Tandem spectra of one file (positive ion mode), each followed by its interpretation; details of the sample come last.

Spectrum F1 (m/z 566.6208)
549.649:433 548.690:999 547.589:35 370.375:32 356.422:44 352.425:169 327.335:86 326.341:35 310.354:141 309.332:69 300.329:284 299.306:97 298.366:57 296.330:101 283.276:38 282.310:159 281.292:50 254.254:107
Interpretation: Ion formula probably C38H80NO+. This scan alone may not settle the call. It comes off at 68.5 min.

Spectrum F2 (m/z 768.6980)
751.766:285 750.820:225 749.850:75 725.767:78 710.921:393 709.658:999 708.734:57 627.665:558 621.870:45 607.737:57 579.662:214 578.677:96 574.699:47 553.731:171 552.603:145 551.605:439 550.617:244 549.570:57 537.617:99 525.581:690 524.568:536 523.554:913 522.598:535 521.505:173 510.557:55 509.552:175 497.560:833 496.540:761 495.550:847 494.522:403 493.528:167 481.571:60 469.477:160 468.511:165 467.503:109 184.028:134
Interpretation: Ion formula probably C47H92NO6+. The selected precursor is its M+2 isotope peak. It comes off at 68.8 min.

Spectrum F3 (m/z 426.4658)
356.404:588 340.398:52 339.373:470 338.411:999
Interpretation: Composition C28H60NO+; not identified further. This scan alone may not settle the call. Much of the strong signal is not assigned to this ion. It comes off at 68.3 min.

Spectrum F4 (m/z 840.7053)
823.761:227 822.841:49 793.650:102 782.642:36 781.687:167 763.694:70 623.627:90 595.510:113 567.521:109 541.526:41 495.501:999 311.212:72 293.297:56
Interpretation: Ion formula probably C53H94NO6+. Confidence 0.74. It comes off at 68.4 min.
Fragment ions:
595.510 C40H67O3+

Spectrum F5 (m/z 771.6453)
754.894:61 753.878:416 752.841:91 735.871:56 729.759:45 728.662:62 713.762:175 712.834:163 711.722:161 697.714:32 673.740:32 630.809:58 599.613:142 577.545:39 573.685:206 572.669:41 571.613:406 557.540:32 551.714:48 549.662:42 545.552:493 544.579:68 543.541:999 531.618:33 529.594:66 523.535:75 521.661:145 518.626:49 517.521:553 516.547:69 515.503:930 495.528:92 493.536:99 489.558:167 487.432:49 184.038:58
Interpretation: Composition C47H88NaO6+; not identified further. This scan alone may not settle the call. It comes off at 68.8 min.

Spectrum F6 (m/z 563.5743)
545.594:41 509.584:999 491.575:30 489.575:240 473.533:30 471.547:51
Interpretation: Reads as inorganic or metal-containing ion. This scan alone may not settle the call. Confidence 0.78. It comes off at 68.9 min.

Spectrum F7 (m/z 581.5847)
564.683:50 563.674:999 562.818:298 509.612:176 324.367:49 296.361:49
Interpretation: Ion formula probably C38H77O3+. Another ion of the same compound would help confirm this. It comes off at 68.9 min.

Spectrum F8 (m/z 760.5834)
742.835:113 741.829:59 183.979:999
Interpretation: Ion C42H83NO8P+, likely [M+H]+ of C42H82NO8P; structure open. Class: Glycerophospholipids. This scan alone may not settle the call. Confidence 0.92. It comes off at 68.5 min.

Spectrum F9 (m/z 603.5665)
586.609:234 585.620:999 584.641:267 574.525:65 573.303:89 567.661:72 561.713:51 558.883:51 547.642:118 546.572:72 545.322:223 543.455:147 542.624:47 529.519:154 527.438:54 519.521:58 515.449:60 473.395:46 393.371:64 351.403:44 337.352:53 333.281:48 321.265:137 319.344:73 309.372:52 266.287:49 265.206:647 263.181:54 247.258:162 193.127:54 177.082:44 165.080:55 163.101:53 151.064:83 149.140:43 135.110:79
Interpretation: Ion formula probably C38H76NaO3+. Another ion of the same compound would help confirm this. It comes off at 68.9 min.

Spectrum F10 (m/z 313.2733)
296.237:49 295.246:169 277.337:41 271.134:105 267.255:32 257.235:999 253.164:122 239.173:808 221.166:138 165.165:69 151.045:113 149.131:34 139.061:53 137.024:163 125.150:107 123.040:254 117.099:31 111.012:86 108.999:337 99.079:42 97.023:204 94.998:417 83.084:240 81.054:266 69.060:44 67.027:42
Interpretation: Ion formula probably C19H37O3+. This scan alone may not settle the call. Much of the strong signal is not assigned to this ion. It comes off at 68.2 min.

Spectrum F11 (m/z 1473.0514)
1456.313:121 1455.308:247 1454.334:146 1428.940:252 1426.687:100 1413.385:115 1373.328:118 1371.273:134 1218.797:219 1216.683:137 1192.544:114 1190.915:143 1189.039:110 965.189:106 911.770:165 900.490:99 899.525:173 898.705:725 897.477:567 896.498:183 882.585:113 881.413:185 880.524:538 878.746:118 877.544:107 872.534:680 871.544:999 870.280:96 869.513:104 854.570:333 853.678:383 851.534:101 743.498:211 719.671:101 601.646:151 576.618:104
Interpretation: Ion formula probably C81H152NO17P2+. Much of the strong signal is not assigned to this ion. It comes off at 68.4 min.

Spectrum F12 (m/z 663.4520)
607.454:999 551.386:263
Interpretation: Composition C42H64O4P+; not identified further. This scan alone may not settle the call. Much of the strong signal is not assigned to this ion. It comes off at 68.2 min.

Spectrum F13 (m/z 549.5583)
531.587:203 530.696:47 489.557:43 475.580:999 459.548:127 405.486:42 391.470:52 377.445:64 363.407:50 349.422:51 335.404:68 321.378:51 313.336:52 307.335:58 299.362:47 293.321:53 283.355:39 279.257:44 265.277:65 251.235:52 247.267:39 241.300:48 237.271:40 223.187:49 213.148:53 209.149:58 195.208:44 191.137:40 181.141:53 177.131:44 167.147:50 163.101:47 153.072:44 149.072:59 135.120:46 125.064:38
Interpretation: Ion formula probably C37H73O2+. This scan alone may not settle the call. It comes off at 68.2 min.

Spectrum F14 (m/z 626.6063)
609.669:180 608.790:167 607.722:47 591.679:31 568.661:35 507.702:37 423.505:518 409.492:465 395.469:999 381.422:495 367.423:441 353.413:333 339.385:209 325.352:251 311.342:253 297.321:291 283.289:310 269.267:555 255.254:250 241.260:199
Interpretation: Ion formula probably C39H80NO4+. This scan alone may not settle the call. Much of the strong signal is not assigned to this ion. It comes off at 68.4 min.

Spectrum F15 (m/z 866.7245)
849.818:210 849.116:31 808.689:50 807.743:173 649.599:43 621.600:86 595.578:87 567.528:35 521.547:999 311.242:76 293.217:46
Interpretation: Composition C55H96NO6+; not identified further. This scan alone may not settle the call. It comes off at 68.4 min.

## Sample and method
Source: Homo sapiens
Mass spectrometer: LTQ Orbitrap Velos
Study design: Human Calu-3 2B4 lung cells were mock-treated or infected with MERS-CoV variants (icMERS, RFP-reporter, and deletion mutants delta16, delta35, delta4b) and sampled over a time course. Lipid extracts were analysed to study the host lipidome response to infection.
Material: Calu-3 2B4 cells
Time: 24 hours
Method: lipidomics, positive mode
Treatment: MERS-CoV delta35 mutant infection
Project: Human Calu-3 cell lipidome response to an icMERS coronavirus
